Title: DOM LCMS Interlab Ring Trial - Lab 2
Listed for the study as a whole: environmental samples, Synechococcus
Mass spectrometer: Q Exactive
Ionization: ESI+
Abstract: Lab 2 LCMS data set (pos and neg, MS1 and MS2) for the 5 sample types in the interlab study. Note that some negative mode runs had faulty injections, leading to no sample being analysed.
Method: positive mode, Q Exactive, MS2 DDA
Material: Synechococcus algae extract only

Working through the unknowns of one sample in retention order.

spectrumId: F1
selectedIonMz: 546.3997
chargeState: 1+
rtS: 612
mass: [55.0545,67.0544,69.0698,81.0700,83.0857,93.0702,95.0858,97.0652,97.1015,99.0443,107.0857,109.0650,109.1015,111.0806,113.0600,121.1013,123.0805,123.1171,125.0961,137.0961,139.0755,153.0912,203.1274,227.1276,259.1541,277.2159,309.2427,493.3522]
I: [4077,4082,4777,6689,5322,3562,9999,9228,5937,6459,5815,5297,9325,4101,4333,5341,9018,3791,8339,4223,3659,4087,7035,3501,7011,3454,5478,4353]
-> Likely formula C29H52O8 ([M+NH4]+, ion C29H56NO8+).
Fragment ions: 55.0545: C4H7+; 67.0544: C5H7+; 69.0698: C5H9+; 81.0700: C6H9+; 83.0857: C6H11+; 93.0702: C7H9+; 95.0858: C7H11+; 97.0652: C6H9O+; 97.1015: C7H13+; 99.0443: C5H7O2+; 107.0857: C8H11+; 109.0650: C7H9O+; 109.1015: C8H13+; 111.0806: C7H11O+; 113.0600: C6H9O2+; 123.1171: C9H15+; 139.0755: C8H11O2+; 153.0912: C9H13O2+; 203.1274: C10H19O4+; 227.1276: C12H19O4+; 259.1541: C13H23O5+; 277.2159: C18H29O2+; 309.2427: C19H33O3+; 493.3522: C29H49O6+ loss of 2 H2O + NH3

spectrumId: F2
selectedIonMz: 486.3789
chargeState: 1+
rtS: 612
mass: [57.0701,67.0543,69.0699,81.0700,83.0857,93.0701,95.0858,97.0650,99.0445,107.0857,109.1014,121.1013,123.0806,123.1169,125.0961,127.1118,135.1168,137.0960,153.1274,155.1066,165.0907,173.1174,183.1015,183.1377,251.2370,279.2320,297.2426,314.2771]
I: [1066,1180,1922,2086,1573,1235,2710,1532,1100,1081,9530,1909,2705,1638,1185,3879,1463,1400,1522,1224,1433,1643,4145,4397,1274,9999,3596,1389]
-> Likely formula C27H48O6 ([M+NH4]+, ion C27H52NO6+).
Fragment ions: 57.0701: C4H9+; 67.0543: C5H7+; 69.0699: C5H9+; 81.0700: C6H9+; 83.0857: C6H11+; 93.0701: C7H9+; 95.0858: C7H11+; 97.0650: C6H9O+; 99.0445: C5H7O2+; 107.0857: C8H11+; 109.1014: C8H13+; 123.1169: C9H15+; 127.1118: C8H15O+; 135.1168: C10H15+; 153.1274: C10H17O+; 155.1066: C9H15O2+; 165.0907: C10H13O2+; 173.1174: C9H17O3+; 183.1015: C10H15O3+; 183.1377: C11H19O2+; 251.2370: C17H31O+; 279.2320: C18H31O2+; 297.2426: C18H33O3+

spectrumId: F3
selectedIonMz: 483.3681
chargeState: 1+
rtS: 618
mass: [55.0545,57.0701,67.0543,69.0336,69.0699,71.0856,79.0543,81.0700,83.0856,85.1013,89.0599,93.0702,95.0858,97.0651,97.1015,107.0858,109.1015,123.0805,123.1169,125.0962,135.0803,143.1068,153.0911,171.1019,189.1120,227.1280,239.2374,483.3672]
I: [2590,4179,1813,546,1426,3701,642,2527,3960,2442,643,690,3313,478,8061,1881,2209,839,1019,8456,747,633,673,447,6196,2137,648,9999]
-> Ranked ion formulas (unconfirmed): C28H51O6+ (score 0.88, explains 100%). Top candidate: [M+H]+ of C28H50O6. If C28H51O6+: assigned ions: 239.2374 C16H31O+, 227.1280 C12H19O4+, 189.1120 C9H17O4+, 171.1019 C9H15O3+, 153.0911 C9H13O2+, 143.1068 C8H15O2+, 135.0803 C9H11O+, 123.1169 C9H15+, 109.1015 C8H13+, 107.0858 C8H11+, 97.1015 C7H13+, 97.0651 C6H9O+, 95.0858 C7H11+, 93.0702 C7H9+, 85.1013 C6H13+, 83.0856 C6H11+, 81.0700 C6H9+, 79.0543 C6H7+, 71.0856 C5H11+, 69.0699 C5H9+, 69.0336 C4H5O+, 67.0543 C5H7+, 57.0701 C4H9+, 55.0545 C4H7+. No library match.

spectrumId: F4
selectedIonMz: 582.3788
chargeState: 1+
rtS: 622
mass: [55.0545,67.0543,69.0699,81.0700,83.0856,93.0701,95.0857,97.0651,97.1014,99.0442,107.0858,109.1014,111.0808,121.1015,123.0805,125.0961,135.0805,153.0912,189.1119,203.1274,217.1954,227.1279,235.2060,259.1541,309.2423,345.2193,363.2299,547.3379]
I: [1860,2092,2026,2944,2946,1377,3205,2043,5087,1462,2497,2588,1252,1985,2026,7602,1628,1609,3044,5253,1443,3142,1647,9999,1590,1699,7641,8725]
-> By mass alone: 135.0805 C9H11O+, 111.0808 C7H11O+, 109.1014 C8H13+, 107.0858 C8H11+, 99.0442 C5H7O2+, 97.1014 C7H13+, 97.0651 C6H9O+, 95.0857 C7H11+, 93.0701 C7H9+, 83.0856 C6H11+, 81.0700 C6H9+, 69.0699 C5H9+, 67.0543 C5H7+, 55.0545 C4H7+. Ranked ion formulas (unconfirmed): C28H57NO9P+ (score 0.38, explains 100%). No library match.

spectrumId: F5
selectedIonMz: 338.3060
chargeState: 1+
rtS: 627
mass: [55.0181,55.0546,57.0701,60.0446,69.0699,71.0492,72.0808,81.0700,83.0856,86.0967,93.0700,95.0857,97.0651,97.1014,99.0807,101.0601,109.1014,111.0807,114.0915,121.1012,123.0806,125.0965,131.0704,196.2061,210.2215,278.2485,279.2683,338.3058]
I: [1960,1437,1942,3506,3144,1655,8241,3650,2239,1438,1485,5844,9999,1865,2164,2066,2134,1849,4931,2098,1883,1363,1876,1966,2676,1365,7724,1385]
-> Ion formula probably C21H40NO2+. The call may need more than this one scan.
Fragment ions: 55.0181: C3H3O+; 55.0546: C4H7+; 57.0701: C4H9+; 60.0446: C2H6NO+; 69.0699: C5H9+; 71.0492: C4H7O+; 72.0808: C4H10N+; 81.0700: C6H9+; 83.0856: C6H11+; 86.0967: C5H12N+; 93.0700: C7H9+; 95.0857: C7H11+; 97.0651: C6H9O+; 97.1014: C7H13+; 99.0807: C6H11O+; 101.0601: C5H9O2+; 109.1014: C8H13+; 111.0807: C7H11O+; 114.0915: C6H12NO+; 196.2061: C13H26N+; 210.2215: C14H28N+; 278.2485: C18H32NO+ loss of C3H8O; 279.2683: C19H35O+ loss of C2H5NO; 338.3058: C21H40NO2+ (precursor)

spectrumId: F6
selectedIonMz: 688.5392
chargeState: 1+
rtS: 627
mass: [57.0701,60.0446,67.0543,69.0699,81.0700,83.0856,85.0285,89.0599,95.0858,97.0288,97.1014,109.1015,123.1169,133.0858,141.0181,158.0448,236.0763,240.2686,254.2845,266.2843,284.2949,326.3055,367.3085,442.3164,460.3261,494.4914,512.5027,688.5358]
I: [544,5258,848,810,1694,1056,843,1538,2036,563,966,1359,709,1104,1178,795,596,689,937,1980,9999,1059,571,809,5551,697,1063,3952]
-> [M+H]+ of C38H73NO9; probably alpha-glucuronyl ceramide, CCCCCCCCCCCCCCCC(O)C(COC1OC(C(=O)O)C(O)C(O)C1O)NC(=O)CCCCCCCCCCCCC or a near isomer.
Chance of each structure for C38H73NO9 [M+H]+: 0.70 alpha-glucuronyl ceramide, CCCCCCCCCCCCCCCC(O)C(COC1OC(C(=O)O)C(O)C(O)C1O)NC(=O)CCCCCCCCCCCCC; 0.03 CCCCCCCCCCCCCCCC(O)C(NC(=O)CCCCCCCCCCCCC)C(O)C1OC(C(=O)O)C(O)C(O)C1O; 0.27 not listed
Fragment ions: 57.0701: C4H9+; 60.0446: C2H6NO+; 67.0543: C5H7+; 69.0699: C5H9+; 81.0700: C6H9+; 83.0856: C6H11+; 85.0285: C4H5O2+; 95.0858: C7H11+; 97.0288: C5H5O2+; 97.1014: C7H13+; 109.1015: C8H13+; 123.1169: C9H15+; 141.0181: C6H5O4+; 158.0448: C6H8NO4+; 236.0763: C8H14NO7+; 240.2686: C16H34N+; 254.2845: C17H36N+; 266.2843: C18H36N+; 284.2949: C18H38NO+; 326.3055: C20H40NO2+; 442.3164: C24H44NO6+; 460.3261: C24H46NO7+; 512.5027: C32H66NO3+; 688.5358: C38H74NO9+ (precursor)

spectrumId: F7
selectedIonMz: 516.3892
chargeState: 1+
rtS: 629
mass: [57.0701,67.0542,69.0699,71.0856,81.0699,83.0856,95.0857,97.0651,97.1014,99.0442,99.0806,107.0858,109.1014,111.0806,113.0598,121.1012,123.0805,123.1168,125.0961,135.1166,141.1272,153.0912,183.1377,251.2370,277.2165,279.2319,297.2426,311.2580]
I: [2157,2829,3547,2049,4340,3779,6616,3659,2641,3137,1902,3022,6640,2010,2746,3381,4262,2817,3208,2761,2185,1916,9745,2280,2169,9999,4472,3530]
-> Likely formula C28H50O7 ([M+NH4]+, ion C28H54NO7+).
Fragment ions: 57.0701: C4H9+; 67.0542: C5H7+; 69.0699: C5H9+; 71.0856: C5H11+; 81.0699: C6H9+; 83.0856: C6H11+; 95.0857: C7H11+; 97.0651: C6H9O+; 97.1014: C7H13+; 99.0442: C5H7O2+; 99.0806: C6H11O+; 107.0858: C8H11+; 109.1014: C8H13+; 111.0806: C7H11O+; 113.0598: C6H9O2+; 123.1168: C9H15+; 135.1166: C10H15+; 141.1272: C9H17O+; 153.0912: C9H13O2+; 183.1377: C11H19O2+; 251.2370: C17H31O+; 277.2165: C18H29O2+; 279.2319: C18H31O2+; 297.2426: C18H33O3+; 311.2580: C19H35O3+

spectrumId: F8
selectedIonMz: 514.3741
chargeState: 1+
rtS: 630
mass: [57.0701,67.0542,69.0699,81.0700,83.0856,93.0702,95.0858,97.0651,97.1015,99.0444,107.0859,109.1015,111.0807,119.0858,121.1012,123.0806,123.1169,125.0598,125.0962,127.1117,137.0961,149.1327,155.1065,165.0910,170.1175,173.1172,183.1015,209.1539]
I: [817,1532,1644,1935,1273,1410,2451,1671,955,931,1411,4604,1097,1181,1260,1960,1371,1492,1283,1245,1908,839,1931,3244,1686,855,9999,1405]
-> Likely formula C28H48O7 ([M+NH4]+, ion C28H52NO7+).
Fragment ions: 57.0701: C4H9+; 67.0542: C5H7+; 69.0699: C5H9+; 81.0700: C6H9+; 83.0856: C6H11+; 93.0702: C7H9+; 95.0858: C7H11+; 97.0651: C6H9O+; 97.1015: C7H13+; 99.0444: C5H7O2+; 107.0859: C8H11+; 109.1015: C8H13+; 111.0807: C7H11O+; 119.0858: C9H11+; 123.1169: C9H15+; 125.0598: C7H9O2+; 127.1117: C8H15O+; 149.1327: C11H17+; 155.1065: C9H15O2+; 165.0910: C10H13O2+; 170.1175: C9H16NO2+; 173.1172: C9H17O3+; 183.1015: C10H15O3+; 209.1539: C13H21O2+
